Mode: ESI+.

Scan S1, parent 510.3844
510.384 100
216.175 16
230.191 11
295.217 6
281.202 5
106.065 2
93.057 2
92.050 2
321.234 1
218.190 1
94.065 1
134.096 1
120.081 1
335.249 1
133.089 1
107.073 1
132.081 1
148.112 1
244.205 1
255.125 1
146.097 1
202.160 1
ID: Tentative composition C35H48N3+. Class: Pyridines and derivatives. (p = 0.66). RT 379 s.
Fragment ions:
  510.384: C35H48N3+ (precursor)
  321.234: C22H29N2+
  295.217: C20H27N2+
  281.202: C19H25N2+
  230.191: C16H24N+
  218.190: C15H24N+
  216.175: C15H22N+
  134.096: C9H12N+
  120.081: C8H10N+
  106.065: C7H8N+
  94.065: C6H8N+
  93.057: C6H7N+•
  92.050: C6H6N+

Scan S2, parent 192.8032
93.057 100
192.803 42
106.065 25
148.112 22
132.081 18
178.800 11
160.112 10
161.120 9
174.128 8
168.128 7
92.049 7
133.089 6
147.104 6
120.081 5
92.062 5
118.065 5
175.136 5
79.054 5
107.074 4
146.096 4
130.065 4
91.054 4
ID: No confident formula. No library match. RT 381 s.

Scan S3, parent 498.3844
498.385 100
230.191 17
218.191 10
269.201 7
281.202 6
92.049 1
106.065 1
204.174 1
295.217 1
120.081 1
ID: Tentative formulas, best first: C34H48N3+, score 0.65. The first would be C34H47N3 as [M+H]+. Under C34H48N3+: assigned ions: 281.202 C19H25N2+, 269.201 C18H25N2+, 230.191 C16H24N+, 218.191 C15H24N+, 204.174 C14H22N+, 106.065 C7H8N+, 92.049 C6H6N+. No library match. RT 385 s.

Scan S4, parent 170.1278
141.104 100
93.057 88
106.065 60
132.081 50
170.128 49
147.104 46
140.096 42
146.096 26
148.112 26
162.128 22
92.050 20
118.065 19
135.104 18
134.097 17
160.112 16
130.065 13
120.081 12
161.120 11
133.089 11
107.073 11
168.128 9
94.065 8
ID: Low-mass fragments fit 94.065 C6H8N+. No confident formula. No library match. RT 385 s.

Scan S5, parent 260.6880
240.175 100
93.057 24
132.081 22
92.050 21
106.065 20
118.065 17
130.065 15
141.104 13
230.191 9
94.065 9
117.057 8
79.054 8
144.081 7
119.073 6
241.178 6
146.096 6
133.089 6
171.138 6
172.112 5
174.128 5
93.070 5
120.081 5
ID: No confident formula. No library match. RT 388 s.

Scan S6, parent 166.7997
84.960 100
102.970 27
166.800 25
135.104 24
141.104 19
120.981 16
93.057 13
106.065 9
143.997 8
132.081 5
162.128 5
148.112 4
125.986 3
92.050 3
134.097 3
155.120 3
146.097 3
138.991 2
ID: No confident formula. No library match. RT 390 s.

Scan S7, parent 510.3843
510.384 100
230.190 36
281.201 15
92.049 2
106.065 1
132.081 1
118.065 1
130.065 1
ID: Tentative formulas, best first: C35H48N3+, score 0.47. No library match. RT 392 s.

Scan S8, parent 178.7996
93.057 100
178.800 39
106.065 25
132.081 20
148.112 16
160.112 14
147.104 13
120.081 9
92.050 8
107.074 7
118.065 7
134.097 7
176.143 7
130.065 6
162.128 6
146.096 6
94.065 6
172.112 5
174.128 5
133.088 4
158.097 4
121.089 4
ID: No confident formula. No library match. RT 395 s.

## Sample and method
Organism listed for the study: Coral
Mass spectrometer: Q Exactive
Study: Coral Organelles
Tags: Coral, non-targted metabolomics
